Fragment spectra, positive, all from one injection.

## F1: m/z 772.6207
184.072 | 16.1 = C9H12O4+• / 504.349 | 1.2 = C26H51NO6P+ / 573.494 | 0.6 / 631.568 | 12.3 = C41H75O4+ (C3H12NO3P lost) / 772.619 | 100.0 = precursor
Annotation: Best ion formula, uncertain: C44H87NO7P+. Retention time: 451 s.

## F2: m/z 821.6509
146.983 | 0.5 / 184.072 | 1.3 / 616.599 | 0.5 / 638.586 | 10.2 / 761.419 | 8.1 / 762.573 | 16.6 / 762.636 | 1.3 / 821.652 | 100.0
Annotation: Ion formula C46H91N2NaO6P+; adduct and structure open. Retention time: 454 s.

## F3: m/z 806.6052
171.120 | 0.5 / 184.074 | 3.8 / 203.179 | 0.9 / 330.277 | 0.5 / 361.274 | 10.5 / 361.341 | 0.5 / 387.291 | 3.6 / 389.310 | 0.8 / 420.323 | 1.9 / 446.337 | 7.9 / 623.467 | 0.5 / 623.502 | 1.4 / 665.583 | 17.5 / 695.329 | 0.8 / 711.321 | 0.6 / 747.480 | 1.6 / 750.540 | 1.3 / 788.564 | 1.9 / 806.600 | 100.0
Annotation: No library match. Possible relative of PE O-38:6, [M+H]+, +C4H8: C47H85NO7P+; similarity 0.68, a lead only. No formula scored well. Losses from the precursor: C2H8NO4P to 665.583. Retention time: 463 s.

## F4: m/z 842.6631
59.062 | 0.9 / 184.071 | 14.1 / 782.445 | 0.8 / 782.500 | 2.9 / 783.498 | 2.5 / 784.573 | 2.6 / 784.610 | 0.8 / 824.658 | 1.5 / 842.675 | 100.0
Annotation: Best ion formula, uncertain: C48H93NO8P+. Retention time: 477 s.

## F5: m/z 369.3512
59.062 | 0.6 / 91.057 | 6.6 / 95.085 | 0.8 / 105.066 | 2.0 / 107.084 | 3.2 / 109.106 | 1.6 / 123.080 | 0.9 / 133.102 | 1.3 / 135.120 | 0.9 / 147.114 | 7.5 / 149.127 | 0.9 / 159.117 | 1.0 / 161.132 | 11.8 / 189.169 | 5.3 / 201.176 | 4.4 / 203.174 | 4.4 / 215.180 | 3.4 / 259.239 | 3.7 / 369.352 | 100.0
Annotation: Ion formula C27H45+; adduct and structure open. Retention time: 478 s.

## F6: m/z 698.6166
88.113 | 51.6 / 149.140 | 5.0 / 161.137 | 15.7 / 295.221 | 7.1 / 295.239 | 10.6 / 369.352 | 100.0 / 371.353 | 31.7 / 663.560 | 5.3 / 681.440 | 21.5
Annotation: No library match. No formula scored well. Small ions: 149.140 C5H17N4O+, 88.113 C5H14N+. Retention time: 497 s.

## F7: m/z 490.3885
83.087 | 11.0 / 100.113 | 100.0 = C6H14N+ / 149.026 | 29.6 / 161.099 | 23.1 / 391.287 | 47.9 = C24H39O4+ (C6H13N lost)
Annotation: Best ion formula, uncertain: C30H52NO4+. Retention time: 499 s.

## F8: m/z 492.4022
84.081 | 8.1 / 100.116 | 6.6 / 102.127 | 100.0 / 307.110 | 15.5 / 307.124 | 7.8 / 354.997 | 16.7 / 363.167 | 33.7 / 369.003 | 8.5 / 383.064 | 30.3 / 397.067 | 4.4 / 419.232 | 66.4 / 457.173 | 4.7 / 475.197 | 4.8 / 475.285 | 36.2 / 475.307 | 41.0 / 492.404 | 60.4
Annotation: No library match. No formula scored well. Small ions: 102.127 C6H16N+, 84.081 C5H10N+. Retention time: 499 s.

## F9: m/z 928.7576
275.209 | 1.3 / 277.216 | 1.1 = C18H29O2+ / 531.410 | 5.8 = C33H55O5+ / 538.413 | 1.0 = C31H56NO6+ / 557.460 | 1.2 = C36H61O4+ / 575.496 | 2.2 = C36H65NO4+• / 599.506 | 3.3 = C39H67O4+ / 601.515 | 6.8 / 611.458 | 3.8 / 611.480 | 1.4 / 613.484 | 9.5 = C39H65O5+ / 753.605 | 1.2 = C48H81O6+ (C9H21NO2 lost) / 769.596 | 4.4 = C48H81O7+ (C9H21NO lost) / 771.629 | 3.1 / 793.607 | 2.8 / 869.648 | 2.2 / 870.696 | 7.2 = C54H94O8+• / 875.698 | 2.0 / 875.727 | 5.2 = C53H97NO8+• / 893.715 | 21.0 / 910.748 | 1.4 = C57H100NO7+ (H2O lost) / 928.747 | 100.0
Annotation: Best ion formula, uncertain: C57H102NO8+. A better scan would help confirm this. Retention time: 500 s.

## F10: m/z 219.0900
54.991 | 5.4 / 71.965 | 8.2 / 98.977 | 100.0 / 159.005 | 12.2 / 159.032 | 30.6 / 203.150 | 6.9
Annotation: Reads as metal adduct ion. Retention time: 503 s.

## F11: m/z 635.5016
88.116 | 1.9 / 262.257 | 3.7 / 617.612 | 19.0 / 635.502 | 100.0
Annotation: Ion formula C37H72KO5+; adduct and structure open. Another ion of the same compound would help confirm this. Retention time: 503 s.

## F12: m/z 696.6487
74.097 | 10.5 = C4H12N+ / 100.113 | 6.9 = C6H14N+ / 135.107 | 3.8 / 149.132 | 9.0 = C11H17+ / 264.272 | 3.5 / 369.353 | 84.1 = C27H45+ / 381.312 | 4.2 / 404.319 | 8.7 / 579.555 | 3.9 / 580.538 | 7.8 / 581.541 | 100.0 / 589.495 | 4.0 / 605.582 | 8.0 / 605.613 | 26.3 / 623.637 | 4.1 = C41H83O3+ (C2H3NO2 lost) / 636.472 | 4.1 / 636.524 | 5.5 / 647.624 | 6.9 / 661.572 | 4.2 / 679.427 | 3.5 / 691.832 | 5.7 / 696.640 | 22.3
Annotation: Best ion formula, uncertain: C43H86NO5+. Retention time: 505 s.

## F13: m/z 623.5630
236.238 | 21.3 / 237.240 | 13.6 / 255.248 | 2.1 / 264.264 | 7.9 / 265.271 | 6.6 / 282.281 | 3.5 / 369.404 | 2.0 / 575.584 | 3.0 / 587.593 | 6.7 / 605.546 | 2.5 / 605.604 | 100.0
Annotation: Ion formula C39H75O5+; adduct and structure open. Much of the strong signal is not assigned to this ion. Retention time: 509 s.

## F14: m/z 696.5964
328.250 | 2.5 / 353.306 | 4.0 / 369.351 | 64.5 = C27H45+ / 580.541 | 8.4 / 581.539 | 100.0 / 650.650 | 5.4
Annotation: Best ion formula, uncertain: C45H78NO4+. Retention time: 514 s.

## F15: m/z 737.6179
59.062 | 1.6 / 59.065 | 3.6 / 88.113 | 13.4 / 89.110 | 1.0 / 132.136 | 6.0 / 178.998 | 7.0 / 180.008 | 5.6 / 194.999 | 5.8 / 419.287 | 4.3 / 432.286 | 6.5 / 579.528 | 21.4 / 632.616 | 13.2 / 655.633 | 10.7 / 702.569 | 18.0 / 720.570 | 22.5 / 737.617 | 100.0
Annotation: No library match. No formula scored well. Small ions: 88.113 C5H14N+, 59.062 C2H7N2+. Retention time: 514 s.

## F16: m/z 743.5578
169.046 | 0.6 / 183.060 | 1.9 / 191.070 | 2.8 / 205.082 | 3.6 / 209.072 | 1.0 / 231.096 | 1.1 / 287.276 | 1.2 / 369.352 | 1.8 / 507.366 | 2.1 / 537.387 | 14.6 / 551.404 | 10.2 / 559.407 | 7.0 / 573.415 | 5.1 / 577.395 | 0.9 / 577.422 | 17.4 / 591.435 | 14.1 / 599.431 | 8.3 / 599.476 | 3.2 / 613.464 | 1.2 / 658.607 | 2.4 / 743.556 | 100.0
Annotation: Ion formula C47H76NaO5+; adduct and structure open. Another ion of the same compound would help confirm this. Retention time: 514 s.

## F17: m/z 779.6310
59.064 | 3.9 / 132.138 | 4.0 = C7H18NO+ / 193.017 | 2.4 / 221.054 | 3.6 / 222.054 | 2.6 = C14H8NO2+ / 237.035 | 1.6 / 238.036 | 2.4 / 461.306 | 1.5 = C26H41N2O5+ / 473.333 | 4.5 / 474.313 | 3.0 = C27H42N2O5+• / 474.338 | 7.1 = C29H46O5+• / 488.317 | 1.5 / 490.312 | 3.1 / 492.345 | 2.3 = C32H46NO3+ / 732.584 | 2.8 = C47H76N2O4+• / 743.437 | 14.1 / 744.595 | 4.2 = C49H78NO4+ (H2O + NH3 lost) / 744.618 | 24.2 = C49H80N2O3+• / 744.680 | 1.9 / 762.636 | 5.7 / 762.653 | 2.9 / 779.638 | 100.0 = precursor
Annotation: Best ion formula, uncertain: C49H83N2O5+. Another ion of the same compound would help confirm this. Retention time: 515 s.

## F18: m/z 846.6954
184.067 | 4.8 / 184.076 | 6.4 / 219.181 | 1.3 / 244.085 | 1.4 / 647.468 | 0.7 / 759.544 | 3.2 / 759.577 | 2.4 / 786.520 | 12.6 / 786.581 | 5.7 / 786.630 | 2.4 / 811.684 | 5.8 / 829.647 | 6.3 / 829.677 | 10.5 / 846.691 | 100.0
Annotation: Best ion formula, uncertain: C48H97NO8P+. Retention time: 515 s.

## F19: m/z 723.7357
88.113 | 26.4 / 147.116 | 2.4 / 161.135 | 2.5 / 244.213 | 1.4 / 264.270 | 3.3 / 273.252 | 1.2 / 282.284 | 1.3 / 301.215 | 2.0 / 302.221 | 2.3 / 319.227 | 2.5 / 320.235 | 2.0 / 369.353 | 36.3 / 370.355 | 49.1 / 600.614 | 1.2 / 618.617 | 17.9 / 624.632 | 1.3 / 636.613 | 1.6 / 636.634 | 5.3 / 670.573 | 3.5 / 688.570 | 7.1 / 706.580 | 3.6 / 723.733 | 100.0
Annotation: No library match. Candidate ion formulas, none certain: C46H95N2O3+ (score 0.41, explains 58%). Small ions: 88.113 C5H14N+. Retention time: 519 s.

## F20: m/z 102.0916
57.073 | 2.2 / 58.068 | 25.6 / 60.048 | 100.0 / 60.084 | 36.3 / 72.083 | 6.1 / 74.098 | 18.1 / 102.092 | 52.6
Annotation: Best ion formula, uncertain: C5H12NO+. Retention time: 523 s.

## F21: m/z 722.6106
119.086 | 2.0 / 135.117 | 2.4 / 161.131 | 2.1 / 175.148 | 2.6 / 233.229 | 2.5 / 243.214 | 4.2 / 257.226 | 4.9 = C19H29+ / 259.241 | 2.9 / 273.255 | 2.1 / 287.268 | 2.9 / 301.215 | 4.2 / 319.223 | 4.0 / 369.352 | 100.0 = C27H45+ / 370.355 | 5.6 / 551.456 | 2.1 / 607.569 | 3.3 / 669.538 | 2.1 / 687.568 | 6.0 = C47H75O3+ (H2O + NH3 lost) / 687.585 | 5.4 / 705.507 | 14.2 / 705.589 | 5.4 = C47H77O4+ (NH3 lost) / 722.606 | 25.7 = precursor
Annotation: Likely the lipid CE 20:4;O2 (C47H76O4, [M+NH4]+). A better scan would help confirm this. Retention time: 524 s.

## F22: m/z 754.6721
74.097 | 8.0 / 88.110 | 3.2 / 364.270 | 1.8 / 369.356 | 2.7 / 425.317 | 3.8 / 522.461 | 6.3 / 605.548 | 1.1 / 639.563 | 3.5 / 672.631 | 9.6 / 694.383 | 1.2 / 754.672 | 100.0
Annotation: Best ion formula, uncertain: C46H90NO6+. The selected precursor is its M+2 isotope peak. Retention time: 525 s.

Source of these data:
Run type: pooled QC
Method: positive ion mode
Data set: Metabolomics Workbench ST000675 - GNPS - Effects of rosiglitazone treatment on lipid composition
